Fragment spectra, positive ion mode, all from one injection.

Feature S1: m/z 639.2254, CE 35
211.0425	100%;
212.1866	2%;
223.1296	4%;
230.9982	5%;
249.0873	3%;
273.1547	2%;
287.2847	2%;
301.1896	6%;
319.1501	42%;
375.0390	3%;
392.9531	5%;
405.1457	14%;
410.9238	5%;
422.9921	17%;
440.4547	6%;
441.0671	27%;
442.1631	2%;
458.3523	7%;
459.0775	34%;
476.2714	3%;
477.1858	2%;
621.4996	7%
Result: No annotation. Eluted at 2577 s.

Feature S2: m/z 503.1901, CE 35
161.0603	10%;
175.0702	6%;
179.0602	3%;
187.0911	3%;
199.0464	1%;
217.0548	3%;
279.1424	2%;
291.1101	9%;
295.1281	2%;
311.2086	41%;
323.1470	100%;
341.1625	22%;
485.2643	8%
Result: Ranked ion formulas (unconfirmed): C25H29F2N4O3S+ 0.22. Eluted at 2582 s.

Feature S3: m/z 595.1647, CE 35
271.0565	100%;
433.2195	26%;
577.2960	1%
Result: The ion is C27H31O15+. A better scan would help confirm this. Eluted at 2586 s.

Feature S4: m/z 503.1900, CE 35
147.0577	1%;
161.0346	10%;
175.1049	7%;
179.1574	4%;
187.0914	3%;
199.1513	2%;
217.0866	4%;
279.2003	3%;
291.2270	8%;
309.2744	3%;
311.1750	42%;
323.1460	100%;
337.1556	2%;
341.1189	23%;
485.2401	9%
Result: Unassigned. Eluted at 2587 s.

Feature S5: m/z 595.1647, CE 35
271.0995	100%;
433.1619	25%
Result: Ion formula probably C27H31O15+. A better scan would help confirm this. Much of the strong signal is not assigned to this ion. Eluted at 2590 s.

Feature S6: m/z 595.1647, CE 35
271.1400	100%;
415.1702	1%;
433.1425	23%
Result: The ion is C27H31O15+. A better scan would help confirm this. Eluted at 2592 s.

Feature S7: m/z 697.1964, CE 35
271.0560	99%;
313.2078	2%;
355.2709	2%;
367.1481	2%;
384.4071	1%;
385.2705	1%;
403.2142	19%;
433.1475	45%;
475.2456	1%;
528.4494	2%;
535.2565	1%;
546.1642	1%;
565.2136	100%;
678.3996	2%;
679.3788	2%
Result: Ranked ion formulas (unconfirmed): C25H38N4O17P+ 0.20. Eluted at 2592 s.

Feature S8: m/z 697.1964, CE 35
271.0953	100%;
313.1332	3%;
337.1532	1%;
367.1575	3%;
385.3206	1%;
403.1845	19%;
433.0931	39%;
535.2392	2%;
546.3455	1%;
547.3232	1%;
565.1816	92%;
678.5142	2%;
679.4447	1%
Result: Ranked ion formulas (unconfirmed): C25H38N4O17P+ 0.12. Eluted at 2594 s.

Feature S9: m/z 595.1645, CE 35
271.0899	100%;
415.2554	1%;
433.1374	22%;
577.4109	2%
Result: Ion formula probably C27H31O15+. A better scan would help confirm this. Much of the strong signal is not assigned to this ion. Eluted at 2594 s.

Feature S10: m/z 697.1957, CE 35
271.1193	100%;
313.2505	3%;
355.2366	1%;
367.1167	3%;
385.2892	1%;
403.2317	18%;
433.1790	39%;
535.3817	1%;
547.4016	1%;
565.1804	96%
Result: Ranked ion formulas (unconfirmed): C25H38N4O17P+ 0.34. Eluted at 2602 s.

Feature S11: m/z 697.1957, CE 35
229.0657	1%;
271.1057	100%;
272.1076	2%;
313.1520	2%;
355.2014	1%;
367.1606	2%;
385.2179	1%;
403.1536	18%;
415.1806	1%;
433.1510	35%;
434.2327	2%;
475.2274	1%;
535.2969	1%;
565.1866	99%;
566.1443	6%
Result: Ranked ion formulas (unconfirmed): C25H38N4O17P+ 0.24. Eluted at 2603 s.

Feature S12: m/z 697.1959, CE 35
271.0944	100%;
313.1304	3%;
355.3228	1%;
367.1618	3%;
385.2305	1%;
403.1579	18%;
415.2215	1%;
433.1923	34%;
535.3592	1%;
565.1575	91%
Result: Ranked ion formulas (unconfirmed): C25H38N4O17P+ 0.19. Eluted at 2604 s.

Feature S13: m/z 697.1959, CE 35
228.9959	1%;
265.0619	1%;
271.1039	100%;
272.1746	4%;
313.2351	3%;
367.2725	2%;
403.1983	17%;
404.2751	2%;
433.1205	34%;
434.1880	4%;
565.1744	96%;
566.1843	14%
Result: Ranked ion formulas (unconfirmed): C25H38N4O17P+ 0.33. Eluted at 2605 s.

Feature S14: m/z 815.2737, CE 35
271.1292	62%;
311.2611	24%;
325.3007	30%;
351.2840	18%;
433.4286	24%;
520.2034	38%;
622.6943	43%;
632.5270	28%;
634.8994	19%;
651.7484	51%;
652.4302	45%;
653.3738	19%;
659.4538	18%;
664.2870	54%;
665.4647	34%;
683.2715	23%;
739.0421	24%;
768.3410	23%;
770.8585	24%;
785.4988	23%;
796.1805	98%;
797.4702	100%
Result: Ion formula probably C38H48NaO18+. Much of the strong signal is not assigned to this ion. Eluted at 2614 s.

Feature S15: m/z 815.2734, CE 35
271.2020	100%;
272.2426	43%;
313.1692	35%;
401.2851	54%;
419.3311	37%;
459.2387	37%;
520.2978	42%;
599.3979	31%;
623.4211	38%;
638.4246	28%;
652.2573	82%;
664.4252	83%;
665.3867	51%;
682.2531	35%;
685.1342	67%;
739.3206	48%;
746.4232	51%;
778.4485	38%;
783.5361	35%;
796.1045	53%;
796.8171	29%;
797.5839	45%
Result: Ion formula probably C38H48NaO18+. Much of the strong signal is not assigned to this ion. Eluted at 2617 s.

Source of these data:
Listed for the study as a whole: Petroselinum crispum, blank sample
Mass spectrometer: LTQ-FT (Thermo Fisher Scientific)
This injection: tissue: root; organism: Petroselinum crispum; treatment: cultivation shelf grown, 15N labeled; cultivar: Paramount
Title: LC-MS analysis of parsley
Accession: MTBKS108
